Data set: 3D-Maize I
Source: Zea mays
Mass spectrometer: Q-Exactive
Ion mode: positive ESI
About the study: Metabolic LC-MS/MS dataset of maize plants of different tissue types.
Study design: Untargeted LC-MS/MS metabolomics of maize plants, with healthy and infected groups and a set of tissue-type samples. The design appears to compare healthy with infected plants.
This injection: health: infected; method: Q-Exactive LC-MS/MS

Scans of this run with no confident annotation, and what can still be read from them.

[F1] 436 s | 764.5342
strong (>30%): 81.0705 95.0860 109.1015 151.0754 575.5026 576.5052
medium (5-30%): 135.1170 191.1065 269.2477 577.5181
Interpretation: By mass alone: 135.1170 C10H15+, 109.1015 C8H13+, 95.0860 C7H11+, 81.0705 C6H9+. No formula scored well. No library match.

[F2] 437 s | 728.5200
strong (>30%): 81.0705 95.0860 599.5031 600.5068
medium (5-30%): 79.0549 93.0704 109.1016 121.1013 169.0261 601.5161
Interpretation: Fragments: 599.5031 C39H67O4+, 109.1016 C8H13+, 95.0860 C7H11+, 81.0705 C6H9+. [M+NH4]+ of C40H71O8P; probably CCCCCC=CCC=CCCCCCCCC(=O)OCC(COP(=O)(O)OC)OC(=O)CCCCCCCC=CCC=CCCCCC or a near isomer. (p = 0.72).
Structure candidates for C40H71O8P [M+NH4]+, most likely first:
  72% CCCCCC=CCC=CCCCCCCCC(=O)OCC(COP(=O)(O)OC)OC(=O)CCCCCCCC=CCC=CCCCCC
  3% CCC=CCC=CCC=CCCCCCCCCCC(=O)OC(COC(=O)CCCCCCCC=CCCCCCC)COP(=O)(O)OC
  25% not listed

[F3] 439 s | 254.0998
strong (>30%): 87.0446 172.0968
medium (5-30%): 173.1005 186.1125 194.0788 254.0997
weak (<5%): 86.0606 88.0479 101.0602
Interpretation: [M+Na]+ of C10H17NO5; best candidate, uncertain: 2-[acetyl(2-acetyloxyethyl)amino]ethyl acetate, CC(=O)OCCN(CCOC(C)=O)C(C)=O. (p = 0.65).
Structure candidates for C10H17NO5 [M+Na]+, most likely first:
  65% 2-[acetyl(2-acetyloxyethyl)amino]ethyl acetate, CC(=O)OCCN(CCOC(C)=O)C(C)=O
  35% not listed

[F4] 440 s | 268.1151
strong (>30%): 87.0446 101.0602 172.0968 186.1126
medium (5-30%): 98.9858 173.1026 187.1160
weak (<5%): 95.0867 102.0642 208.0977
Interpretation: Ion C11H19NNaO5+, likely [M+Na]+ of C11H19NO5; structure open. Another ion of the same compound would help confirm this. (p = 0.78)

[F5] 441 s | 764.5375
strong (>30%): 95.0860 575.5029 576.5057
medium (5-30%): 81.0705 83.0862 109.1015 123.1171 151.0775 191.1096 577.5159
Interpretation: By mass alone: 123.1171 C9H15+, 109.1015 C8H13+, 95.0860 C7H11+, 83.0862 C6H11+, 81.0705 C6H9+. No formula scored well. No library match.

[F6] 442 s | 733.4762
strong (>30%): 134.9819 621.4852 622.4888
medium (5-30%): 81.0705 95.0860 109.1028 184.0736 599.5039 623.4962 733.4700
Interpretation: [M+Na]+ of C40H71O8P; a weak lead is CCCCCC=CCC=CCCCCCCCC(=O)OCC(COP(=O)(O)OC)OC(=O)CCCCCCCC=CCC=CCCCCC or something close to it. This scan alone may not settle the call. (p = 0.57).
Structure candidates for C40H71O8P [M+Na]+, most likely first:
  57% CCCCCC=CCC=CCCCCCCCC(=O)OCC(COP(=O)(O)OC)OC(=O)CCCCCCCC=CCC=CCCCCC
  3% CCC=CCC=CCC=CCCCCCCCCCC(=O)OC(COC(=O)CCCCCCCC=CCCCCCC)COP(=O)(O)OC
  40% not listed

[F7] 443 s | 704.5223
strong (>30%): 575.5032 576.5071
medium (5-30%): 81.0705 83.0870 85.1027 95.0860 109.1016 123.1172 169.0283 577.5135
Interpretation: Fragments: 575.5032 C37H67O4+, 123.1172 C9H15+, 109.1016 C8H13+, 95.0860 C7H11+, 81.0705 C6H9+. Ion C38H75NO8P+, likely [M+NH4]+ of C38H71O8P; structure open. (p = 0.97).
Structure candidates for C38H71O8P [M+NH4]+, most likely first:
  30% CCCCCC=CCC=CCCCCCCCC(=O)OC(COC(=O)CCCCCCCCCCCCCCC)COP(=O)(O)OC
  4% CCCCCC=CCC=CCCCCCCCC(=O)OCC(COP(=O)(O)OC)OC(=O)CCCCCCCCCCCCCCC (in silico)
  66% not listed

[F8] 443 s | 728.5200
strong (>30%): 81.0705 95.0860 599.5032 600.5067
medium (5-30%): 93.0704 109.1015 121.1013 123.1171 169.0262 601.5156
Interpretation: Main product ions: 599.5032 C39H67O4+, 95.0860 C7H11+, 81.0705 C6H9+. [M+NH4]+ of C40H71O8P; probably CCCCCC=CCC=CCCCCCCCC(=O)OCC(COP(=O)(O)OC)OC(=O)CCCCCCCC=CCC=CCCCCC or a near isomer. (p = 0.72).
Structure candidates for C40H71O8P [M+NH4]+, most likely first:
  72% CCCCCC=CCC=CCCCCCCCC(=O)OCC(COP(=O)(O)OC)OC(=O)CCCCCCCC=CCC=CCCCCC
  3% CCC=CCC=CCC=CCCCCCCCCCC(=O)OC(COC(=O)CCCCCCCC=CCCCCCC)COP(=O)(O)OC
  25% not listed

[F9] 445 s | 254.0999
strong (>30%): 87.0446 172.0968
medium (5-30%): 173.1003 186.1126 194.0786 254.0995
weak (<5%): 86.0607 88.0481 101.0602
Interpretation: Fragments: 172.0968 C8H14NO3+, 87.0446 C4H7O2+. [M+Na]+ of C10H17NO5; best candidate, uncertain: 2-[acetyl(2-acetyloxyethyl)amino]ethyl acetate, CC(=O)OCCN(CCOC(C)=O)C(C)=O. Class: Carboxylic acids and derivatives. (p = 0.65).
Structure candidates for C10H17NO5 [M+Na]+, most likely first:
  65% 2-[acetyl(2-acetyloxyethyl)amino]ethyl acetate, CC(=O)OCCN(CCOC(C)=O)C(C)=O
  35% not listed

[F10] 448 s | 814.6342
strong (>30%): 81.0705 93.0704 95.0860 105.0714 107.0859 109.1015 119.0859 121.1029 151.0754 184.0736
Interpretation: By mass alone: 119.0859 C9H11+, 109.1015 C8H13+, 107.0859 C8H11+, 95.0860 C7H11+, 93.0704 C7H9+, 81.0705 C6H9+. No formula scored well. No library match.

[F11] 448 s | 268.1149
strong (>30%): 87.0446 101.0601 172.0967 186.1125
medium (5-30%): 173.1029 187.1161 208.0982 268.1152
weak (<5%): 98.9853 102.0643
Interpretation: Best ion formula, uncertain: C11H19NNaO5+. Another ion of the same compound would help confirm this. (p = 0.67)

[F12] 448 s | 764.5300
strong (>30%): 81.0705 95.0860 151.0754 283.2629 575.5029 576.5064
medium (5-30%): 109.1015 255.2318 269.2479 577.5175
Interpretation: By mass alone: 109.1015 C8H13+, 95.0860 C7H11+, 81.0705 C6H9+. No formula scored well. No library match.

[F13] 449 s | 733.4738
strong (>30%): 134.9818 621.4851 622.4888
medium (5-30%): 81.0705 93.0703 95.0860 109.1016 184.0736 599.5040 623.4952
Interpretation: [M+Na]+ of C40H71O8P; a weak lead is CCCCCC=CCC=CCCCCCCCC(=O)OCC(COP(=O)(O)OC)OC(=O)CCCCCCCC=CCC=CCCCCC or something close to it. This scan alone may not settle the call. (p = 0.53).
Structure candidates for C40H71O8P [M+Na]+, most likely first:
  53% CCCCCC=CCC=CCCCCCCCC(=O)OCC(COP(=O)(O)OC)OC(=O)CCCCCCCC=CCC=CCCCCC
  3% CCC=CCC=CCC=CCCCCCCCCCC(=O)OC(COC(=O)CCCCCCCC=CCCCCCC)COP(=O)(O)OC
  44% not listed

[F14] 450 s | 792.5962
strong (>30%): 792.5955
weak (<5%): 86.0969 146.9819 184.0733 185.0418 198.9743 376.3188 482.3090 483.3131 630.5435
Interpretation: Mass differences fit C6H10O5 to 630.5435. By mass alone: 86.0969 C5H12N+. No formula scored well. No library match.

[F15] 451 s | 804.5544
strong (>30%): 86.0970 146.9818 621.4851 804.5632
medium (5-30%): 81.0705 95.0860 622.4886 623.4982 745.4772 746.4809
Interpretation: A weak lead: PC 36:4, C44H80NO8P, [M+Na]+. (p = 0.59)

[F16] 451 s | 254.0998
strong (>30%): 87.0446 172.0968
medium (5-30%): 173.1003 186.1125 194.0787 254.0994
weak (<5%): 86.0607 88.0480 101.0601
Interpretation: Fragments: 172.0968 C8H14NO3+, 87.0446 C4H7O2+. [M+Na]+ of C10H17NO5; best candidate, uncertain: 2-[acetyl(2-acetyloxyethyl)amino]ethyl acetate, CC(=O)OCCN(CCOC(C)=O)C(C)=O. (p = 0.65).
Structure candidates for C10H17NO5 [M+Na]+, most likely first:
  65% 2-[acetyl(2-acetyloxyethyl)amino]ethyl acetate, CC(=O)OCCN(CCOC(C)=O)C(C)=O
  35% not listed

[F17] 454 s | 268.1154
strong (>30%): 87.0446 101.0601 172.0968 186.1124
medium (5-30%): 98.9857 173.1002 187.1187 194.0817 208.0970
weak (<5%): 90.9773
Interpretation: Ion C11H19NNaO5+, likely [M+Na]+ of C11H19NO5; structure open. Another ion of the same compound would help confirm this. (p = 0.81)

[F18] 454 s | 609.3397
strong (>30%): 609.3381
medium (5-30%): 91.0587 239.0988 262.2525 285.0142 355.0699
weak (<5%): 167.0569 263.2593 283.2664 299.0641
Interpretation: Likely siloxane background ion. This scan alone may not settle the call. (p = 0.93)

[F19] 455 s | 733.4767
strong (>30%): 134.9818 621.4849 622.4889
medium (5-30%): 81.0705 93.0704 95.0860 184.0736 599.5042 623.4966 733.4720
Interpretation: [M+Na]+ of C40H71O8P; a weak lead is CCCCCC=CCC=CCCCCCCCC(=O)OCC(COP(=O)(O)OC)OC(=O)CCCCCCCC=CCC=CCCCCC or something close to it. This scan alone may not settle the call. (p = 0.57).
Structure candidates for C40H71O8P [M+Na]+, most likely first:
  57% CCCCCC=CCC=CCCCCCCCC(=O)OCC(COP(=O)(O)OC)OC(=O)CCCCCCCC=CCC=CCCCCC
  3% CCC=CCC=CCC=CCCCCCCCCCC(=O)OC(COC(=O)CCCCCCCC=CCCCCCC)COP(=O)(O)OC
  40% not listed

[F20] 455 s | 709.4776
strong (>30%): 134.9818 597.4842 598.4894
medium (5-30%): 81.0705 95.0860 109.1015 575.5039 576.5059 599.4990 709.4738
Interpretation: Main product ions: 134.9818 CH5NaO4P+, 95.0860 C7H11+, 81.0705 C6H9+. Ion C38H71NaO8P+, likely [M+Na]+ of C38H71O8P; structure open. Class: Glycerophospholipids. (p = 0.93).
Structure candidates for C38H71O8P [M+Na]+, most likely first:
  30% CCCCCC=CCC=CCCCCCCCC(=O)OC(COC(=O)CCCCCCCCCCCCCCC)COP(=O)(O)OC
  7% CCCC=CCC=CCCCCCCCC(=O)OC(COC(=O)CCCCCCCCCCCCCCCCC)COP(=O)(O)OC
  63% not listed

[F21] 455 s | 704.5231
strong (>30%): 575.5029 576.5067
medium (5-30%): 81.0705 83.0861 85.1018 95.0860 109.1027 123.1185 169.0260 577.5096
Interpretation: Fragments: 575.5029 C37H67O4+, 95.0860 C7H11+. Ion C38H75NO8P+, likely [M+NH4]+ of C38H71O8P; structure open. Class: Glycerophospholipids. (p = 0.97).
Structure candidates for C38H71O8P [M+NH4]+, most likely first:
  30% CCCCCC=CCC=CCCCCCCCC(=O)OC(COC(=O)CCCCCCCCCCCCCCC)COP(=O)(O)OC
  4% CCCCCC=CCC=CCCCCCCCC(=O)OCC(COP(=O)(O)OC)OC(=O)CCCCCCCCCCCCCCC (in silico)
  66% not listed

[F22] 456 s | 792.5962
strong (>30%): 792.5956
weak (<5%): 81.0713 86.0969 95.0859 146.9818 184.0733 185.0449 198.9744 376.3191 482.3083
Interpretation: By mass alone: 95.0859 C7H11+, 86.0969 C5H12N+. No formula scored well. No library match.

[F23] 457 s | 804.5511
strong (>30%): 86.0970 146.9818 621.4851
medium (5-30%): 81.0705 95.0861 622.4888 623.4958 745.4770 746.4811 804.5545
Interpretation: Mass differences fit C3H9N to 745.4770. Main product ions: 146.9818 C2H5NaO4P+, 86.0970 C5H12N+. A weak lead: PC 36:4, C44H80NO8P, [M+Na]+. (p = 0.60)

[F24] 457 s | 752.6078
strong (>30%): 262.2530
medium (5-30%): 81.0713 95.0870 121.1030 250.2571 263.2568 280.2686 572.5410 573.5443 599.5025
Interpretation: Best ion formula, uncertain: C44H82NO8+. This scan alone may not settle the call. (p = 0.73)

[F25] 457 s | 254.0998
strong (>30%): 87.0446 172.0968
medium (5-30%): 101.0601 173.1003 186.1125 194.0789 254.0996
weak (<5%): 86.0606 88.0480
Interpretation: Fragment formulas: 194.0789 C8H13NNaO3+, 186.1125 C9H16NO3+, 172.0968 C8H14NO3+, 87.0446 C4H7O2+. [M+Na]+ of C10H17NO5; best candidate, uncertain: 2-[acetyl(2-acetyloxyethyl)amino]ethyl acetate, CC(=O)OCCN(CCOC(C)=O)C(C)=O. (p = 0.65).
Structure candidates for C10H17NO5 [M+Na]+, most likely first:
  65% 2-[acetyl(2-acetyloxyethyl)amino]ethyl acetate, CC(=O)OCCN(CCOC(C)=O)C(C)=O
  35% not listed

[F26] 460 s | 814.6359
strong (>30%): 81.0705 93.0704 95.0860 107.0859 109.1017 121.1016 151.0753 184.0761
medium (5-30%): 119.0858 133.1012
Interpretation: By mass alone: 133.1012 C10H13+, 121.1016 C9H13+, 119.0858 C9H11+, 109.1017 C8H13+, 107.0859 C8H11+, 95.0860 C7H11+, 93.0704 C7H9+, 81.0705 C6H9+. No formula scored well. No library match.

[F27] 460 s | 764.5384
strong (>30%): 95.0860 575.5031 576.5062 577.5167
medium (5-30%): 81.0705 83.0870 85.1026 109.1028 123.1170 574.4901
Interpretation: By mass alone: 123.1170 C9H15+, 95.0860 C7H11+, 81.0705 C6H9+. No formula scored well. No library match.

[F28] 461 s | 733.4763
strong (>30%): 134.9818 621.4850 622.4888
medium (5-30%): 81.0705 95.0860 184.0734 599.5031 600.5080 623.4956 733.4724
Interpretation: [M+Na]+ of C40H71O8P; a weak lead is CCCCCC=CCC=CCCCCCCCC(=O)OCC(COP(=O)(O)OC)OC(=O)CCCCCCCC=CCC=CCCCCC or something close to it. This scan alone may not settle the call. (p = 0.53).
Structure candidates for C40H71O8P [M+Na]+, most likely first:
  53% CCCCCC=CCC=CCCCCCCCC(=O)OCC(COP(=O)(O)OC)OC(=O)CCCCCCCC=CCC=CCCCCC
  3% CCC=CCC=CCC=CCCCCCCCCCC(=O)OC(COC(=O)CCCCCCCC=CCCCCCC)COP(=O)(O)OC
  44% not listed

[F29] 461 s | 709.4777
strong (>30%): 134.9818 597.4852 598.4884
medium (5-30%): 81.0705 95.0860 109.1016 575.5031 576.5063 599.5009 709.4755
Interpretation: Peaks explained: 599.5009 C37H68NaO4+, 134.9818 CH5NaO4P+, 109.1016 C8H13+, 95.0860 C7H11+, 81.0705 C6H9+. Ion C38H71NaO8P+, likely [M+Na]+ of C38H71O8P; structure open. (p = 0.93).
Structure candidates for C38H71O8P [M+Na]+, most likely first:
  30% CCCCCC=CCC=CCCCCCCCC(=O)OC(COC(=O)CCCCCCCCCCCCCCC)COP(=O)(O)OC
  7% CCCC=CCC=CCCCCCCCC(=O)OC(COC(=O)CCCCCCCCCCCCCCCCC)COP(=O)(O)OC
  63% not listed

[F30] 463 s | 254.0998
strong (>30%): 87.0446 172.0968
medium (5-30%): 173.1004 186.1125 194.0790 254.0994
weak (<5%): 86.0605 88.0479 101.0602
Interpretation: Assigned ions: 172.0968 C8H14NO3+, 87.0446 C4H7O2+. [M+Na]+ of C10H17NO5; best candidate, uncertain: 2-[acetyl(2-acetyloxyethyl)amino]ethyl acetate, CC(=O)OCCN(CCOC(C)=O)C(C)=O. Class: Carboxylic acids and derivatives. (p = 0.65).
Structure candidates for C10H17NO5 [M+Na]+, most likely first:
  65% 2-[acetyl(2-acetyloxyethyl)amino]ethyl acetate, CC(=O)OCCN(CCOC(C)=O)C(C)=O
  35% not listed

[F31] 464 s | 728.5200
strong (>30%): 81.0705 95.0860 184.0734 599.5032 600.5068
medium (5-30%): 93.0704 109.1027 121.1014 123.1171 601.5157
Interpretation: Fragment formulas: 599.5032 C39H67O4+, 184.0734 C5H15NO4P+. Best ion formula, uncertain: C40H75NO8P+. (p = 0.85)

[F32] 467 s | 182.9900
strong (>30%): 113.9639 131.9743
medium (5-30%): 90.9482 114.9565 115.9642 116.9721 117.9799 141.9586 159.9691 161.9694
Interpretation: Likely inorganic or metal-containing ion. (p = 0.80)

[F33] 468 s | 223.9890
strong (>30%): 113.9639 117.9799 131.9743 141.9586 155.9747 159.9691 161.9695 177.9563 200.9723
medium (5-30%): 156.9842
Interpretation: Likely inorganic or metal-containing ion. (p = 0.80)

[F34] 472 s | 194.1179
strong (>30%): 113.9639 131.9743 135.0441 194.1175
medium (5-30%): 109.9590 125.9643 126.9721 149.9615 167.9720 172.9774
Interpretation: Mass differences fit C3H9N to 135.0441. Best ion formula, uncertain: C11H16NO2+. Some main peaks are unassigned, so the spectrum may be mixed.
